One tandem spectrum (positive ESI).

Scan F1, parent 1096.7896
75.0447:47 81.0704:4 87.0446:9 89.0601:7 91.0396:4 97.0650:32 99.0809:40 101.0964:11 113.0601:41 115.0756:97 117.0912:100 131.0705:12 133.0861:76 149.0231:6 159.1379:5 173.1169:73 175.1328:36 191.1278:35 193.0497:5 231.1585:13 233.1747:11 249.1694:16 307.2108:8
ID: By mass alone: 99.0809 C6H11O+, 89.0601 C4H9O2+, 87.0446 C4H7O2+, 75.0447 C3H7O2+. RT = 403 s

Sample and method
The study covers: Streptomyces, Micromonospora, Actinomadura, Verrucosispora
Instrument: Q Exactive
Time: 7 days
Method: Q Exactive, C18, positive mode
Material: bacterial culture crude extract
Extract: ethyl acetate
Medium: medium A1
Strain: PTE-003
Study: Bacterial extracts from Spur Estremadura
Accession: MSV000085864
